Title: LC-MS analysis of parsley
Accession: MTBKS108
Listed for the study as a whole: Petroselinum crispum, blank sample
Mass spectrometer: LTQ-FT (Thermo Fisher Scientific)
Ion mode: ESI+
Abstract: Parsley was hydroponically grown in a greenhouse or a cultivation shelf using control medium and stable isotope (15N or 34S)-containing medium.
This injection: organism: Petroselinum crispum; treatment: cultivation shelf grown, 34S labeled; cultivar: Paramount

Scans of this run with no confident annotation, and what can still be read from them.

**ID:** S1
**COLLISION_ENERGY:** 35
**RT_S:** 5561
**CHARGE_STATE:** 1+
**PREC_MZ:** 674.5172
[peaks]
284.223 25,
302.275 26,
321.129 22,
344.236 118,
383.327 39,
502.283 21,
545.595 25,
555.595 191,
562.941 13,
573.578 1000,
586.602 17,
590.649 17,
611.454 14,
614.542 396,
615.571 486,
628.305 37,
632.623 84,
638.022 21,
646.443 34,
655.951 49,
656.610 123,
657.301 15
Likely inorganic or metal-containing ion.

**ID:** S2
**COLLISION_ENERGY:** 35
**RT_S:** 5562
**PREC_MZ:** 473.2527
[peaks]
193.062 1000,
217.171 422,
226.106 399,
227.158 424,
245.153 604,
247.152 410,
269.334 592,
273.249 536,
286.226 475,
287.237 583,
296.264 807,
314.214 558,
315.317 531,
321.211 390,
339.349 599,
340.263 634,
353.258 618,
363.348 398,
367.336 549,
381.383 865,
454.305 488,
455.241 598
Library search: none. No formula scored well. Losses from the precursor: H2O to 455.241.

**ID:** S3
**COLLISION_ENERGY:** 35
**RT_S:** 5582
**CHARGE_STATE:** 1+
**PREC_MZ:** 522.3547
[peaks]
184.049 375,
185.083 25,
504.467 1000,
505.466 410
Best ion formula, uncertain: C26H53NO7P+. Some main peaks are unassigned, so the spectrum may be mixed.

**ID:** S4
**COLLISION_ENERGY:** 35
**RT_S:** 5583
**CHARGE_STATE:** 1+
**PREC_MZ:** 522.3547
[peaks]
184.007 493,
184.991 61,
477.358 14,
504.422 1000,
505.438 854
Best ion formula, uncertain: C26H53NO7P+. A better scan would help confirm this. Some main peaks are unassigned, so the spectrum may be mixed.

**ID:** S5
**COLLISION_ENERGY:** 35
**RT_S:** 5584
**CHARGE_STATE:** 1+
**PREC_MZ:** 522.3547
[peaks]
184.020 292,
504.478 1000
Best ion formula, uncertain: C26H53NO7P+. A better scan would help confirm this. Some main peaks are unassigned, so the spectrum may be mixed.

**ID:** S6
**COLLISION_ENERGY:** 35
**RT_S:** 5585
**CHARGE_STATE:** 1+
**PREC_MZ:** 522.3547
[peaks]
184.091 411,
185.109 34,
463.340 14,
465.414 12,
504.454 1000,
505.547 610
Best ion formula, uncertain: C26H53NO7P+. A better scan would help confirm this. Some main peaks are unassigned, so the spectrum may be mixed.

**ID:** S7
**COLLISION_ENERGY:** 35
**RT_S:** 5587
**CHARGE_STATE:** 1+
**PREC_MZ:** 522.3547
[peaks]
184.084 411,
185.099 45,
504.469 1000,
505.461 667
Best ion formula, uncertain: C26H53NO7P+. A better scan would help confirm this. Some main peaks are unassigned, so the spectrum may be mixed.

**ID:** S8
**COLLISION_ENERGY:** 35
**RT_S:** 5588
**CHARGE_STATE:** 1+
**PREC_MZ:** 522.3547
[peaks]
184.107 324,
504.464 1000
Best ion formula, uncertain: C26H53NO7P+. A better scan would help confirm this. Some main peaks are unassigned, so the spectrum may be mixed.

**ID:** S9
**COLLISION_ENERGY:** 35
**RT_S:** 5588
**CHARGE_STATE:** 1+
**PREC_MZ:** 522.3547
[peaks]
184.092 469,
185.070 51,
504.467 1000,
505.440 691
Best ion formula, uncertain: C26H53NO7P+. A better scan would help confirm this. Some main peaks are unassigned, so the spectrum may be mixed.

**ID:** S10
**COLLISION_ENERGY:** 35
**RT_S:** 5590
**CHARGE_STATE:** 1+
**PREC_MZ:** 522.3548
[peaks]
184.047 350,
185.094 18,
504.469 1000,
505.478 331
Best ion formula, uncertain: C26H53NO7P+. A better scan would help confirm this. Some main peaks are unassigned, so the spectrum may be mixed.

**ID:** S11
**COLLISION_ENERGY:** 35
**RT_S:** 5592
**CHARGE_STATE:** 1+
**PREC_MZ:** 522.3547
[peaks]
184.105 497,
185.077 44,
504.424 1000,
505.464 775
Best ion formula, uncertain: C26H53NO7P+. A better scan would help confirm this. Some main peaks are unassigned, so the spectrum may be mixed.

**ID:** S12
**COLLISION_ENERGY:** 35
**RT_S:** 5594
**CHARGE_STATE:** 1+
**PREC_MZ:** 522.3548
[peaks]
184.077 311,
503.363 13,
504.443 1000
Best ion formula, uncertain: C26H53NO7P+. Some main peaks are unassigned, so the spectrum may be mixed.

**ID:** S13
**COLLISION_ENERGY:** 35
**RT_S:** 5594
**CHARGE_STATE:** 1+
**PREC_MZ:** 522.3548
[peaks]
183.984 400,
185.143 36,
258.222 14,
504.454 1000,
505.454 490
Best ion formula, uncertain: C26H53NO7P+. A better scan would help confirm this. Some main peaks are unassigned, so the spectrum may be mixed.

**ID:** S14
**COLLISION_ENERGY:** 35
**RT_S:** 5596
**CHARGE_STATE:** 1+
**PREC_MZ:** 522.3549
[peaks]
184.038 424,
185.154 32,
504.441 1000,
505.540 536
Best ion formula, uncertain: C26H53NO7P+. Some main peaks are unassigned, so the spectrum may be mixed.

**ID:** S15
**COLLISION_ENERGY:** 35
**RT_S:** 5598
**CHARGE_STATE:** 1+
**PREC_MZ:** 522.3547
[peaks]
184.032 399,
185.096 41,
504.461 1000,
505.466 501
Best ion formula, uncertain: C26H53NO7P+. A better scan would help confirm this. Some main peaks are unassigned, so the spectrum may be mixed.

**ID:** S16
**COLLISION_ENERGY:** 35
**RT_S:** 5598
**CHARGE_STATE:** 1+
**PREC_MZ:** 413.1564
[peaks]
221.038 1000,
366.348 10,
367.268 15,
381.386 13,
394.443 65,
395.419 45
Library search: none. Formula candidates: C19H29N2O4S2+ 0.20.

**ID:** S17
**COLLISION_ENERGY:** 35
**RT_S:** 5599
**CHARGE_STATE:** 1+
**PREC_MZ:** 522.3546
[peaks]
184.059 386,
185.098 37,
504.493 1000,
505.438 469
Best ion formula, uncertain: C26H53NO7P+. A better scan would help confirm this. Some main peaks are unassigned, so the spectrum may be mixed.

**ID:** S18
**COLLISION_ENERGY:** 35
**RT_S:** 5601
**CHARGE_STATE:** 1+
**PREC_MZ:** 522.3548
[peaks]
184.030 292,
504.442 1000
Best ion formula, uncertain: C26H53NO7P+. A better scan would help confirm this. Some main peaks are unassigned, so the spectrum may be mixed.

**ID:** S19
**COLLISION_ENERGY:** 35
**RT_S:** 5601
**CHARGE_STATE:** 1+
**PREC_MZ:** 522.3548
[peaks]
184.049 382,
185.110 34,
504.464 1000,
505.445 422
Best ion formula, uncertain: C26H53NO7P+. Some main peaks are unassigned, so the spectrum may be mixed.

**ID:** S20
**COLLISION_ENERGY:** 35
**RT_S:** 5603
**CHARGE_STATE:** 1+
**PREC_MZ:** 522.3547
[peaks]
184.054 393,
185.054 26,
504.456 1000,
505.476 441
Best ion formula, uncertain: C26H53NO7P+. A better scan would help confirm this. Some main peaks are unassigned, so the spectrum may be mixed.

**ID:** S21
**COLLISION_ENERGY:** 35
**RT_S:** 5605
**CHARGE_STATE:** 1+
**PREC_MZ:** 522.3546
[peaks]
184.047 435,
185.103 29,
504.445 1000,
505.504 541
Best ion formula, uncertain: C26H53NO7P+. A better scan would help confirm this. Some main peaks are unassigned, so the spectrum may be mixed.

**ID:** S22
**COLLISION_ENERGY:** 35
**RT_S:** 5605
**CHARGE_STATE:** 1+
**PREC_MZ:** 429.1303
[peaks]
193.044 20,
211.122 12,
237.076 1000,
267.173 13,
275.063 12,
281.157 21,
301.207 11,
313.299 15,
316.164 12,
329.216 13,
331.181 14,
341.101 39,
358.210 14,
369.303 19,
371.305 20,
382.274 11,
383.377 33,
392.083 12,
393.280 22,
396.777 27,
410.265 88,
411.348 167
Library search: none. Formula candidates: C22H25N2O3S2+ 0.17.
